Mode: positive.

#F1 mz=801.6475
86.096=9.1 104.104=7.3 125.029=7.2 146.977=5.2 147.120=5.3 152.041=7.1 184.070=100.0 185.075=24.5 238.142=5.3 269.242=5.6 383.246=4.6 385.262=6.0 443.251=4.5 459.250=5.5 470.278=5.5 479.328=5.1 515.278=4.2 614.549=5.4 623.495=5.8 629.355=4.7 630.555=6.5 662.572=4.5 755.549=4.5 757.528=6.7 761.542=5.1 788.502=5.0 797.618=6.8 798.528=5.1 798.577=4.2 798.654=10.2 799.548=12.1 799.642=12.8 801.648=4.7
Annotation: Ion formula C45H90N2O7P+; adduct and structure open. Elutes at 645 s.

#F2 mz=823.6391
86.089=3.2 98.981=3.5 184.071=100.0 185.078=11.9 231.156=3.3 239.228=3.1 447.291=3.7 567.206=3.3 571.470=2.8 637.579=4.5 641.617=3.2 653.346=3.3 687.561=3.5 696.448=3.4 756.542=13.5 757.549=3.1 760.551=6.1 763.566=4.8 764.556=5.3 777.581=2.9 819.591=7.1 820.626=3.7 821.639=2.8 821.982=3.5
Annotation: Likely the lipid PC O-40:5 (C48H88NO7P, [M+H]+). The selected precursor is its M+1 isotope peak. Confidence 0.76. Elutes at 648 s.

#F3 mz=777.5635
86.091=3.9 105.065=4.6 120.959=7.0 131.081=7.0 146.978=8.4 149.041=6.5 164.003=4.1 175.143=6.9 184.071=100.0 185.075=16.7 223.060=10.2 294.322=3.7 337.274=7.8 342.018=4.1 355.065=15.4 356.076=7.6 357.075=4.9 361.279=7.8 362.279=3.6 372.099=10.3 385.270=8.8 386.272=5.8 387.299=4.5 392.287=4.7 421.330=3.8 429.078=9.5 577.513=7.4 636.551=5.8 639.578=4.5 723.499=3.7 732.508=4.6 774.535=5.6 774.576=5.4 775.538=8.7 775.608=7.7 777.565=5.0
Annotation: Tentative composition C45H79NO7P+. The selected precursor is its M+1 isotope peak. Confidence 0.74. Elutes at 642 s.

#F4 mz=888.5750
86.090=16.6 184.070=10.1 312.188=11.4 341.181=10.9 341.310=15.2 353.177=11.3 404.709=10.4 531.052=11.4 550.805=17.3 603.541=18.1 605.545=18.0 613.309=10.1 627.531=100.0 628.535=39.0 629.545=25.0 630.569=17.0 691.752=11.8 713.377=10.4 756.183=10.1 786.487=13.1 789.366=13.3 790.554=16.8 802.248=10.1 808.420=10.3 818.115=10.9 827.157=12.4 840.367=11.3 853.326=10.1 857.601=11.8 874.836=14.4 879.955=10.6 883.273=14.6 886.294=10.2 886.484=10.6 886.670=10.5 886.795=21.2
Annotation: Tentative composition C47H84O13P+. The selected precursor is its M+1 isotope peak. Elutes at 810 s.

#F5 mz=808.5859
86.092=20.0 129.049=9.3 146.980=60.6 162.952=6.5 164.007=7.6 175.151=7.7 179.978=5.8 184.072=100.0 185.070=15.7 207.988=7.1 227.056=6.0 231.082=8.1 [C17H11O+] 231.148=5.6 265.246=11.2 526.349=12.7 [C25H53NO8P+] 599.523=6.4 603.527=13.6 604.544=16.8 605.568=9.5 [C43H73O+] 622.553=6.2 625.516=55.7 626.534=17.3 627.542=11.3 667.598=5.9 724.541=5.7 [C45H75NO4P+] 739.548=7.6 749.511=71.6 [C43H74O8P+] 750.447=5.6 750.513=20.3 751.485=6.3 751.527=16.8 [C43H76O8P+] 751.614=7.6 756.554=6.9 [C42H79NO8P+] 805.416=15.0 806.557=6.7 808.587=69.3 [C46H83NO8P+ (precursor)]
Annotation: Likely the lipid PC 38:5 (C46H82NO8P, [M+H]+). Confidence 0.75. Elutes at 643 s.

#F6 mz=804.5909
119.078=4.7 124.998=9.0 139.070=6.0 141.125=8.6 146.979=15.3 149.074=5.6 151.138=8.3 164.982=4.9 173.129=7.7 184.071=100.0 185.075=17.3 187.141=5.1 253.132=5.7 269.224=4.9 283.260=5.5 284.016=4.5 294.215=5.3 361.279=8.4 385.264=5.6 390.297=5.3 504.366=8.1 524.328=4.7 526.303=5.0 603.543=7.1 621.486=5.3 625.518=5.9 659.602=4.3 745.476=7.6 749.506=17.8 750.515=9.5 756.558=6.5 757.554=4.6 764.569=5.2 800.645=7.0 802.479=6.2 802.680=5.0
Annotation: Ion formula C47H83NO7P+; adduct and structure open. This scan alone may not settle the call. Elutes at 628 s.

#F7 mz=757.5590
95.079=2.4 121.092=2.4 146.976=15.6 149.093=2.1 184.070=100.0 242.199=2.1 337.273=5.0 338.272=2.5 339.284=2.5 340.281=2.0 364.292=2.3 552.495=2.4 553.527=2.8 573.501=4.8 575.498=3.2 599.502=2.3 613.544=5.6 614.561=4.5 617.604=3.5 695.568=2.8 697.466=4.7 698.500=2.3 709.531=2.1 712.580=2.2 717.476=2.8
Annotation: Tentative composition C42H79NO8P+. The selected precursor is its M+1 isotope peak. Elutes at 785 s.

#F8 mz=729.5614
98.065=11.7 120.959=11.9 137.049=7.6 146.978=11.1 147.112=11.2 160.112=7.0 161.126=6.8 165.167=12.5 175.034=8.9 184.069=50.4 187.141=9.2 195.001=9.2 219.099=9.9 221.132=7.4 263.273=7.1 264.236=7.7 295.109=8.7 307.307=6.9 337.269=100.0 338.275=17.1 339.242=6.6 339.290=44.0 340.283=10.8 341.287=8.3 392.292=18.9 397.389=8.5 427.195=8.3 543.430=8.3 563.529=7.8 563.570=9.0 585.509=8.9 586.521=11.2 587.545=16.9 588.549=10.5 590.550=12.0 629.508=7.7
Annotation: Tentative composition C41H79NO7P+. The selected precursor is its M+1 isotope peak. Elutes at 780 s.

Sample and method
Organism or sample type: Homo sapiens
Instrument: maXis
Extract: ethyl acetate and methanol
Material: sputum
Clinical group: cystic fibrosis
Method: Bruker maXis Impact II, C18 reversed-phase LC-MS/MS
Project: Longitudinal CF Sputum Samples
